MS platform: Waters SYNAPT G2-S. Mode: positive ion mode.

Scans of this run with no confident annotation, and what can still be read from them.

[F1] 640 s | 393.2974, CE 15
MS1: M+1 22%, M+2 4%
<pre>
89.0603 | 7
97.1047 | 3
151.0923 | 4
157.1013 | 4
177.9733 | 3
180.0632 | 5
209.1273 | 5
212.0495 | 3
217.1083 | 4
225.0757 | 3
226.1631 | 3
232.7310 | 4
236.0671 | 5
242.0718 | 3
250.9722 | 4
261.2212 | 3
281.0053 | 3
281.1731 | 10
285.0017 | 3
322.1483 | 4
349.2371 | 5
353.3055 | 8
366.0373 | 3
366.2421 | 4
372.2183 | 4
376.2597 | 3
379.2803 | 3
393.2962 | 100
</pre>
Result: Unassigned.

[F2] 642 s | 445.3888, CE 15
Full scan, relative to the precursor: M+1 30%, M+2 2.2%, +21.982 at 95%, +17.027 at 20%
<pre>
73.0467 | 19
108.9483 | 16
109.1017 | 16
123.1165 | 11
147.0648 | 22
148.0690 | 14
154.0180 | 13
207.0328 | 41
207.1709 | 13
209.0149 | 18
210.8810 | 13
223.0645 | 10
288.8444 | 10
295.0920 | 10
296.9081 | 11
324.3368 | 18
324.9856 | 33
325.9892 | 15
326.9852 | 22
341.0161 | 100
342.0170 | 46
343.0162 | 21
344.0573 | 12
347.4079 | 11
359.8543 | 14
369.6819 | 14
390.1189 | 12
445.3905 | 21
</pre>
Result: No confident match or formula.

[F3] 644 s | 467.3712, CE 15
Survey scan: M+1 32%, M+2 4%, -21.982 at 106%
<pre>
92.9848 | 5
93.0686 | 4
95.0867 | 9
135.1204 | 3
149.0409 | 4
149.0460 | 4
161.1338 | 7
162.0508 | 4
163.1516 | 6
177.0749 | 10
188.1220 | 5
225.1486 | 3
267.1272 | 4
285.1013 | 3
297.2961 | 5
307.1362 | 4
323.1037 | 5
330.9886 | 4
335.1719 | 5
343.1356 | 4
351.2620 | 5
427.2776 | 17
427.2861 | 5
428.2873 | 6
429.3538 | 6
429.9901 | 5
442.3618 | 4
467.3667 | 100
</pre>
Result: Unknown.

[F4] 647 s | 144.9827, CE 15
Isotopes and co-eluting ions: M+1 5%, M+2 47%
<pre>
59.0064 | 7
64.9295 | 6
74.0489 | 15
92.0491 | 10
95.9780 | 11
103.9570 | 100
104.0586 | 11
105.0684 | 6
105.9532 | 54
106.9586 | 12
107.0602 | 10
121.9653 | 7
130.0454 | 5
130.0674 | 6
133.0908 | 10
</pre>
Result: No annotation.

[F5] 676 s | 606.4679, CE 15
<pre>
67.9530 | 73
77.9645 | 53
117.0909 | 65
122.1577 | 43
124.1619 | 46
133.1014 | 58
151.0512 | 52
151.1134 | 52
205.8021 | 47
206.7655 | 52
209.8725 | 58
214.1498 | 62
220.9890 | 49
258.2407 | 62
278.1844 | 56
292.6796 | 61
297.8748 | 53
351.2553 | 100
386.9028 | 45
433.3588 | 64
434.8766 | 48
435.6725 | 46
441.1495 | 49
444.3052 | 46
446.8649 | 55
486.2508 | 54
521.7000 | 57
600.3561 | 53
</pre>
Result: Reads as multiply charged ion. Another ion of the same compound would help confirm this. The spectrum may be mixed.

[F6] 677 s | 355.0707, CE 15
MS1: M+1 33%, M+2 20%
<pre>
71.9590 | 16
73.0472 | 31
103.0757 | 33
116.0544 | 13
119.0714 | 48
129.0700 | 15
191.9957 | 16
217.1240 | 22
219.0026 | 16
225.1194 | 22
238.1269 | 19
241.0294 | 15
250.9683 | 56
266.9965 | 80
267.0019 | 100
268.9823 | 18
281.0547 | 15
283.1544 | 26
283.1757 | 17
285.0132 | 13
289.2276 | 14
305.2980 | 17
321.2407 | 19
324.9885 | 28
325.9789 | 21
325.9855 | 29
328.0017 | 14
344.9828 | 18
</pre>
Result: Best ion formula, uncertain: C19H16O5P+. May be an in-source fragment. Much of the strong signal is not assigned to this ion.

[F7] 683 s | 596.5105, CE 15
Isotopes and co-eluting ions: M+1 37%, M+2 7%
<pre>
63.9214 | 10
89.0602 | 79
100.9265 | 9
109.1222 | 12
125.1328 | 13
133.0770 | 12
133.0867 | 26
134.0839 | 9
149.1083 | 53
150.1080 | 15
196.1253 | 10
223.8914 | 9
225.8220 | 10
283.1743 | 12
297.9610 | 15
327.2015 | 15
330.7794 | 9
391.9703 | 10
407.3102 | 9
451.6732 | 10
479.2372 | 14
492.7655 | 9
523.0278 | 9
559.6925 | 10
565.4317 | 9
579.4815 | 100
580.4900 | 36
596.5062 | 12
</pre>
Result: No confident match or formula.

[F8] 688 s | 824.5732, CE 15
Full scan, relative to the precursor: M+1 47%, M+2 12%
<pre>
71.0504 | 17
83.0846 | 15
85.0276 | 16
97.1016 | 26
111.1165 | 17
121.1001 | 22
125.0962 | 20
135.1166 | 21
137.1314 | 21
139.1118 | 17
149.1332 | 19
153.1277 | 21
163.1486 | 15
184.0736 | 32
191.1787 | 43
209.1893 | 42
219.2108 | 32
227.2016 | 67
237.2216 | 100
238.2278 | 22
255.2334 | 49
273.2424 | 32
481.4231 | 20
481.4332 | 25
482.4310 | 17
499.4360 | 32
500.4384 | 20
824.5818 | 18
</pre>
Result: Unassigned.

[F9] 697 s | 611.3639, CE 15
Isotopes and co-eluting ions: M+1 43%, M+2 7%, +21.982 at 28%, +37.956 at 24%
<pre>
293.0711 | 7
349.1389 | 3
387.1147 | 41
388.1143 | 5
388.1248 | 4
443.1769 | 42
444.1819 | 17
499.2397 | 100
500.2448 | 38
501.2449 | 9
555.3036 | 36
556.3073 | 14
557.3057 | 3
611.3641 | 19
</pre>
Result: Best ion formula, uncertain: C40H52O3P+.
Peak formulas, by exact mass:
- 387.1147 = C24H20O3P+
- 443.1769 = C28H28O3P+
- 499.2397 = C32H36O3P+
- 555.3036 = C36H44O3P+ loss of C4H8
- 611.3641 = C40H52O3P+ (precursor)
Possible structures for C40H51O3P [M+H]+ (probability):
- CC(C)(C)c1ccc(OP(Oc2ccc(-c3ccccc3)cc2)Oc2ccc(C(C)(C)C)cc2C(C)(C)C)c(C(C)(C)C)c1 (in silico) (10%)
- other (90%)

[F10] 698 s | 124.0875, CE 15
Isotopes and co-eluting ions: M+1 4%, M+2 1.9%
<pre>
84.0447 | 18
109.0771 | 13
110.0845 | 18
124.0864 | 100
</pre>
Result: The ion is C6H10N3+. This scan alone may not settle the call.

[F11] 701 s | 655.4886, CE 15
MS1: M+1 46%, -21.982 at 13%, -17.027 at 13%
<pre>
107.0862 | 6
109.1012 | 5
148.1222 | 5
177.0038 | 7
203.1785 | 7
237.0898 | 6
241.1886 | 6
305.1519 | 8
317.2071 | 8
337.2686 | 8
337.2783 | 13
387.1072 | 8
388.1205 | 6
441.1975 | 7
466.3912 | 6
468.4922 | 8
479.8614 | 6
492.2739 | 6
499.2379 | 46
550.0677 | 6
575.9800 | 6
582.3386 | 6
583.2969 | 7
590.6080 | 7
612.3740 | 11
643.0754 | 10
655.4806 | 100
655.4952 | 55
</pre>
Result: Not annotated.

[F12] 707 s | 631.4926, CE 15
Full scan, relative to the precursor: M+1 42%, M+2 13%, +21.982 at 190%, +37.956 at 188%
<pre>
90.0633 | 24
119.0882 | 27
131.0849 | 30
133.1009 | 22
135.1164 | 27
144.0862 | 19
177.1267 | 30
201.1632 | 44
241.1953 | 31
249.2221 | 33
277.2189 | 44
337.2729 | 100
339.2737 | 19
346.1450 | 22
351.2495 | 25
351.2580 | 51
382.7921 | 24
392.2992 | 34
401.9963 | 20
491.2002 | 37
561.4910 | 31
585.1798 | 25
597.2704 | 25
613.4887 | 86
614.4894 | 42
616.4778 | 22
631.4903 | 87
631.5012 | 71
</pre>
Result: Unassigned.

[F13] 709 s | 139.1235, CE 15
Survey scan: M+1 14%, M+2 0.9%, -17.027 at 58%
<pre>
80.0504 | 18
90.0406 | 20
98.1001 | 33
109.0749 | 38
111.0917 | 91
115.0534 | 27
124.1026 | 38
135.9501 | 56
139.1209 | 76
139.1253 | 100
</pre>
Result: Best ion formula, uncertain: C8H15N2+. This scan alone may not settle the call.

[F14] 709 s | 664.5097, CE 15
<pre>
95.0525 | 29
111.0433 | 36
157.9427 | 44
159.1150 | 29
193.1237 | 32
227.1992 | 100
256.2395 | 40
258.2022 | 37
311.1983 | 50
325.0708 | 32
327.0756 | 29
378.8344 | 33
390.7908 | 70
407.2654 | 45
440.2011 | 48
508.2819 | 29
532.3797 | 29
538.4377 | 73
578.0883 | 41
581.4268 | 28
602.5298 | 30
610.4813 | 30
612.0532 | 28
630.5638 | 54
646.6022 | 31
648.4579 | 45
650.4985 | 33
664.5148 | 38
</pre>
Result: Reads as multiply charged ion. Another ion of the same compound would help confirm this. The spectrum may be mixed.

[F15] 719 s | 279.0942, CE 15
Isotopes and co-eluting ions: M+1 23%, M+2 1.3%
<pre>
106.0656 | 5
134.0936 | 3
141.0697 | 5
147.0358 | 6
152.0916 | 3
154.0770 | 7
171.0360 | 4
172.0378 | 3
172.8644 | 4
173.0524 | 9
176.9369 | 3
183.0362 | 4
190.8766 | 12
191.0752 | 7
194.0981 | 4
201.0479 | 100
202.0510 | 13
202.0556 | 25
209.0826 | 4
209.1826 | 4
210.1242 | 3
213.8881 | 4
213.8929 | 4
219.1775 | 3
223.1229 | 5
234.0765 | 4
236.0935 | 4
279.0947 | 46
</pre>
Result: [M+H]+ of C18H15OP; best candidate, uncertain: Triphenylphosphine oxide, O=P(c1ccccc1)(c1ccccc1)c1ccccc1.
Peak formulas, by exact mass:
- 201.0479 = C12H10OP+ loss of C6H6
- 202.0556 = C12H11OP+•
- 279.0947 = C18H16OP+ (precursor)
Possible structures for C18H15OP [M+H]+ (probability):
- Triphenylphosphine oxide, O=P(c1ccccc1)(c1ccccc1)c1ccccc1 (61%)
- other (39%)

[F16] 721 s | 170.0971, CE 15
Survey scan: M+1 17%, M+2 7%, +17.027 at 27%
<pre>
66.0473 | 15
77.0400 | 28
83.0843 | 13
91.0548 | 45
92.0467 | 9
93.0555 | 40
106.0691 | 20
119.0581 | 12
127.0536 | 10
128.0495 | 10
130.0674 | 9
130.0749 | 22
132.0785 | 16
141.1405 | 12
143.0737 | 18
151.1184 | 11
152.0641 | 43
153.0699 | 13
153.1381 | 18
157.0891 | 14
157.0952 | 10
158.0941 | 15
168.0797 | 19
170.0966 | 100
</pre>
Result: The ion is C12H12N+. This scan alone may not settle the call.

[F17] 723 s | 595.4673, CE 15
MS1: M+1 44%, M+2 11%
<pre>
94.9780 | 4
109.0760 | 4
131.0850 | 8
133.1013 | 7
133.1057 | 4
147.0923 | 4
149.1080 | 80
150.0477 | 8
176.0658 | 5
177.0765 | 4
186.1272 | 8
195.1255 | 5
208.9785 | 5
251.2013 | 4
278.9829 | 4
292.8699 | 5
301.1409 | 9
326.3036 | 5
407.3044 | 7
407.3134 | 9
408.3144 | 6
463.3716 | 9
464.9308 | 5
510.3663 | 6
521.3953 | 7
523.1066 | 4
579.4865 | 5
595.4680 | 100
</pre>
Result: Ranked ion formulas (unconfirmed): C34H63N2O6+, score 0.09.

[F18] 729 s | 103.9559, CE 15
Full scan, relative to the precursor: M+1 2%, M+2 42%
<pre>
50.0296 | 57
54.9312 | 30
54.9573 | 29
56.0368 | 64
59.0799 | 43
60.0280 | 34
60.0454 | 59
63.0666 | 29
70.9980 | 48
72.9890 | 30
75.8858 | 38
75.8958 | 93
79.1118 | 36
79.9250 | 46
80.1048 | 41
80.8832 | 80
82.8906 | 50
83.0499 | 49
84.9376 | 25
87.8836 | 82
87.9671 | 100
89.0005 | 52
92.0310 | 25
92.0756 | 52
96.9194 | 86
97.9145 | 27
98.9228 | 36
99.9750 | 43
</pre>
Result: Unassigned.

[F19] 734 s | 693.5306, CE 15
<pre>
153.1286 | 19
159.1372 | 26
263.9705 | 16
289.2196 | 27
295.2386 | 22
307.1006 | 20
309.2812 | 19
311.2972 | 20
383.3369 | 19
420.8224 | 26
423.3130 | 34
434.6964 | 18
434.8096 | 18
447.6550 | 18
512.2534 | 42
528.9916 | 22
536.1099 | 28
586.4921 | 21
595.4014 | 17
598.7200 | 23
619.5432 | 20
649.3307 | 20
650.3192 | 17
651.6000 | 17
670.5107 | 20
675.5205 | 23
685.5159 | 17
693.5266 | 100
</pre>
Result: Reads as multiply charged ion. Another ion of the same compound would help confirm this. The spectrum may be mixed.
